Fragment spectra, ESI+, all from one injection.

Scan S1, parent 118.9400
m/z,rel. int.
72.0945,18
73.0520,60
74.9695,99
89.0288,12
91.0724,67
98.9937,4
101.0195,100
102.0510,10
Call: Reads as inorganic or metal-containing ion. This scan alone may not settle the call. It comes off at 346 s.

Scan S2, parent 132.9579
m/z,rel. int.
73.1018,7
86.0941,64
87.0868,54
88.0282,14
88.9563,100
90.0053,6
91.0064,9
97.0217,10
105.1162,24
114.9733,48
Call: Reads as inorganic or metal-containing ion. This scan alone may not settle the call. It comes off at 344 s.

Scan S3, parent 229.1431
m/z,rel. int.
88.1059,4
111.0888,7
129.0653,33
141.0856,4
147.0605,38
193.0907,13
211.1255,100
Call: Ion formula probably C12H21O4+. This scan alone may not settle the call. Much of the strong signal is not assigned to this ion. It comes off at 337 s.

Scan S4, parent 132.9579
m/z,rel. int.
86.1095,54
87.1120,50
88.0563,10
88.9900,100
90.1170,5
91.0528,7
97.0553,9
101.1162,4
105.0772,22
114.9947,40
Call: Reads as inorganic or metal-containing ion. This scan alone may not settle the call. It comes off at 345 s.

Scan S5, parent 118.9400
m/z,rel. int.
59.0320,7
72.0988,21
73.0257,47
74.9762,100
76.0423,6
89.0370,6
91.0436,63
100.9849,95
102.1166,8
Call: Reads as inorganic or metal-containing ion. This scan alone may not settle the call. It comes off at 338 s.

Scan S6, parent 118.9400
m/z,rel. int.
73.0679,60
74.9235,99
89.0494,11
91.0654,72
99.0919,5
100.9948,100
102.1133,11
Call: Reads as inorganic or metal-containing ion. This scan alone may not settle the call. It comes off at 347 s.

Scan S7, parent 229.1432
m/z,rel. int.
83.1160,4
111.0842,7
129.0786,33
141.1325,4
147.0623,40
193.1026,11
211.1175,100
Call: The ion is C12H21O4+. This scan alone may not settle the call. Much of the strong signal is not assigned to this ion. It comes off at 339 s.

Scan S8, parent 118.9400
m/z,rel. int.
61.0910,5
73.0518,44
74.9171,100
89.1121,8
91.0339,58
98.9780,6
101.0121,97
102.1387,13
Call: Reads as inorganic or metal-containing ion. This scan alone may not settle the call. It comes off at 342 s.

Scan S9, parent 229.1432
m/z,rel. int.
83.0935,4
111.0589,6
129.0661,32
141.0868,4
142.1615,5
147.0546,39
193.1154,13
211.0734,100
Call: The ion is C12H21O4+. This scan alone may not settle the call. Much of the strong signal is not assigned to this ion. It comes off at 348 s.

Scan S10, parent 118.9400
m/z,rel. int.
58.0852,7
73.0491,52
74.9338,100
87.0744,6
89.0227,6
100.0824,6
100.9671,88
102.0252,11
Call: Reads as inorganic or metal-containing ion. It comes off at 345 s.

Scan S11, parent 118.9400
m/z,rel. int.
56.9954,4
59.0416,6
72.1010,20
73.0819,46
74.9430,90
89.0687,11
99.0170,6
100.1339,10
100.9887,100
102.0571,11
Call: Reads as inorganic or metal-containing ion. This scan alone may not settle the call. It comes off at 344 s.

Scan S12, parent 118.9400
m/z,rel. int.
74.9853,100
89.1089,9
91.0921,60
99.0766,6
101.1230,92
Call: Reads as inorganic or metal-containing ion. This scan alone may not settle the call. It comes off at 340 s.

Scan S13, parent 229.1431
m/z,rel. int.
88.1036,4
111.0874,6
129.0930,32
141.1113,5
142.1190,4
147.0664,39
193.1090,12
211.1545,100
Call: The ion is C12H21O4+. This scan alone may not settle the call. Much of the strong signal is not assigned to this ion. It comes off at 343 s.

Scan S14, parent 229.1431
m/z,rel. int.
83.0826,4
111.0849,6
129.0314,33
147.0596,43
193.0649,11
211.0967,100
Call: The ion is C12H21O4+. This scan alone may not settle the call. Much of the strong signal is not assigned to this ion. It comes off at 344 s.

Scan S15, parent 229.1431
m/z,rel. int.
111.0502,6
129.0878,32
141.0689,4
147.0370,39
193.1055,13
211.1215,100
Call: Ion formula probably C12H21O4+. This scan alone may not settle the call. Much of the strong signal is not assigned to this ion. It comes off at 340 s.

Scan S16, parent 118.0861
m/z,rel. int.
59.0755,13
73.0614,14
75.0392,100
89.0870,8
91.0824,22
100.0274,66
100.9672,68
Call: The ion is C5H12NO2+. This scan alone may not settle the call. Much of the strong signal is not assigned to this ion. It comes off at 348 s.

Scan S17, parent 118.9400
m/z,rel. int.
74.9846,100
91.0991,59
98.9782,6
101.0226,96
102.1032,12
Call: Reads as inorganic or metal-containing ion. This scan alone may not settle the call. It comes off at 335 s.

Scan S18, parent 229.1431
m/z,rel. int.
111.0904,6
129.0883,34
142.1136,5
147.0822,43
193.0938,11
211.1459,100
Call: Ion formula probably C12H21O4+. This scan alone may not settle the call. Much of the strong signal is not assigned to this ion. It comes off at 346 s.

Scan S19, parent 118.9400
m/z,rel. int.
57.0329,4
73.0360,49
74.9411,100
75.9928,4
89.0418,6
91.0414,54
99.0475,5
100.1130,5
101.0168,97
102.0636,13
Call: Reads as inorganic or metal-containing ion. This scan alone may not settle the call. It comes off at 343 s.

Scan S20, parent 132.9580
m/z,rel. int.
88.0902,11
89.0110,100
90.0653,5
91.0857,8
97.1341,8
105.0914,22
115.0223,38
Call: Reads as inorganic or metal-containing ion. This scan alone may not settle the call. It comes off at 348 s.

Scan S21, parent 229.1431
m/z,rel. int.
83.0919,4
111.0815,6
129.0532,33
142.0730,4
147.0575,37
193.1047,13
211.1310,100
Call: Ion formula probably C12H21O4+. This scan alone may not settle the call. It comes off at 338 s.
Peaks:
- m/z 111.0815 C7H11O+
- m/z 129.0532 C6H9O3+
- m/z 211.1310 C12H19O3+

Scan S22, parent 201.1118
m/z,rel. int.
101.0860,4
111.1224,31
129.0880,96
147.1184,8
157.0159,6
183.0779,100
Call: Ion formula probably C10H17O4+. This scan alone may not settle the call. Much of the strong signal is not assigned to this ion. It comes off at 335 s.

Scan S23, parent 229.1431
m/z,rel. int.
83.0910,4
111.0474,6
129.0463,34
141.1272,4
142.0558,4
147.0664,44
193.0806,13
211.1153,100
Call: The ion is C12H21O4+. This scan alone may not settle the call. Much of the strong signal is not assigned to this ion. It comes off at 335 s.

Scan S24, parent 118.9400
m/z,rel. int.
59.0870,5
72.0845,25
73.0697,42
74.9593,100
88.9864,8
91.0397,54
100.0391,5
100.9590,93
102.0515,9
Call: Reads as inorganic or metal-containing ion. This scan alone may not settle the call. It comes off at 337 s.

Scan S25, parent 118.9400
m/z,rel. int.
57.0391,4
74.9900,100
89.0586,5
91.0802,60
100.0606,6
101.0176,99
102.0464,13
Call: Reads as inorganic or metal-containing ion. This scan alone may not settle the call. It comes off at 334 s.

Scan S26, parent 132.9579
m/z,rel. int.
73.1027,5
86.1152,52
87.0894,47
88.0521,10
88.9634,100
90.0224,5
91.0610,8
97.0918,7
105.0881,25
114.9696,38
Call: Reads as inorganic or metal-containing ion. This scan alone may not settle the call. It comes off at 347 s.

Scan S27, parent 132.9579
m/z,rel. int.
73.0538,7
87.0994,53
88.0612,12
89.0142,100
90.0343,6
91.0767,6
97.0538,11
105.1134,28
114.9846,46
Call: Reads as inorganic or metal-containing ion. This scan alone may not settle the call. It comes off at 346 s.

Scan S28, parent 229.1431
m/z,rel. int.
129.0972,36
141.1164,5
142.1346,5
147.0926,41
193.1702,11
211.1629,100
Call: Ion formula probably C12H21O4+. This scan alone may not settle the call. Much of the strong signal is not assigned to this ion. It comes off at 347 s.

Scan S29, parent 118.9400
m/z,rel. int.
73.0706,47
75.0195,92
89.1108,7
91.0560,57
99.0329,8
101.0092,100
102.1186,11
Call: Reads as inorganic or metal-containing ion. This scan alone may not settle the call. It comes off at 336 s.

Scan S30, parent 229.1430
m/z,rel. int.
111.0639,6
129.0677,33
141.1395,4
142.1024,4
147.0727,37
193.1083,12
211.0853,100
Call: Ion formula probably C12H21O4+. This scan alone may not settle the call. Much of the strong signal is not assigned to this ion. It comes off at 336 s.

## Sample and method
Organism or sample type: Homo sapiens
Instrument: LTQ Orbitrap Velos (Thermo Scientific)
Material: maternal plasma
Title: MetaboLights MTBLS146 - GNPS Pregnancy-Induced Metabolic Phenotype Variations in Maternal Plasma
